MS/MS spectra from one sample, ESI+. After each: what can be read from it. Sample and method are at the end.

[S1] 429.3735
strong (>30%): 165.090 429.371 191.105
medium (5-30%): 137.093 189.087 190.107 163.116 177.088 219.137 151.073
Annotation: Composition C29H49O2+; not identified further. A better scan would help confirm this. tR 8.7 min.

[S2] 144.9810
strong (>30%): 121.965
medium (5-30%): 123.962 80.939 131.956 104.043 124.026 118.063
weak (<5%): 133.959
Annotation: Likely inorganic or metal-containing ion. Estimated probability 0.80. tR 8.7 min.

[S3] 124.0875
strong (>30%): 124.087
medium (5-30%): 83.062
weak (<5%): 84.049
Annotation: Best ion formula, uncertain: C6H10N3+. A better scan would help confirm this. tR 8.8 min.

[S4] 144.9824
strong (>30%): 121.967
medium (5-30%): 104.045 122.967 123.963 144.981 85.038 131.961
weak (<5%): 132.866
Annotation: Likely inorganic or metal-containing ion. Estimated probability 0.80. tR 8.8 min.

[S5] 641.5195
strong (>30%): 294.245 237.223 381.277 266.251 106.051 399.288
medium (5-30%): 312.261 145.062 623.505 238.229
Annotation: Precursor loses H2O to 623.505. tR 8.8 min.

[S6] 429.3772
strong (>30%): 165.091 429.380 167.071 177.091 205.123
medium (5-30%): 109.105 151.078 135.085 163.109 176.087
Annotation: Unknown. tR 8.9 min.

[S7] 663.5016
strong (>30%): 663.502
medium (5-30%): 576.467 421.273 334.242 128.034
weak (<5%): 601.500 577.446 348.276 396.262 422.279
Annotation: Low-mass fragments fit 128.034 C5H6NO3+. tR 8.9 min.

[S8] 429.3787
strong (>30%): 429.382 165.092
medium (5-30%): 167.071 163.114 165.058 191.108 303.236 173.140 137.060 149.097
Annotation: Low-mass fragments fit 137.060 C8H9O2+. tR 8.9 min.

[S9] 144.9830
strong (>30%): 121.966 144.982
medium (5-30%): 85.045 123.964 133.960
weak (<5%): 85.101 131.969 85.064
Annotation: Best ion formula, uncertain: C5H2N2NaS+. Some main peaks are unassigned, so the spectrum may be mixed. tR 8.9 min.

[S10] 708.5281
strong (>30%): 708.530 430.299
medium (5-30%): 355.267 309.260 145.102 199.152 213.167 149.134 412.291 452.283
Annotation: Not annotated. tR 8.9 min.

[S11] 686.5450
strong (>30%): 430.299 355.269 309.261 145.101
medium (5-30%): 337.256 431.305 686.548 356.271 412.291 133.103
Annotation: Low-mass fragments fit 145.101 C11H13+. tR 8.9 min.

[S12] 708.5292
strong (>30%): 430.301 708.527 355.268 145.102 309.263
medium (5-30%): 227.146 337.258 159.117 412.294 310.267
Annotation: Unassigned. tR 8.9 min.

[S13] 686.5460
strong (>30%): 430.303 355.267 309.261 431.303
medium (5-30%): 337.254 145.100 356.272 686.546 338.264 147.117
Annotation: Low-mass fragments fit 147.117 C11H15+, 145.100 C11H13+. tR 8.9 min.

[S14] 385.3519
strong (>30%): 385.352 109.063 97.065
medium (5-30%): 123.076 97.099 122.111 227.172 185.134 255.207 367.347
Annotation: No annotation. tR 9.0 min.

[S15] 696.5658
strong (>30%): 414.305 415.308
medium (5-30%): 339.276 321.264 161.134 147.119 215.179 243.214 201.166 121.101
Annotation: Low-mass fragments fit 121.101 C9H13+. tR 9.0 min.

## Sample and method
Sample origin: Homo sapiens
Instrument: maXis
Sample: material: feces; extract: methanol-water (1:1); clinical group: healthy; method: reverse phase C18, ESI positive, maXis II
Data set: twin study
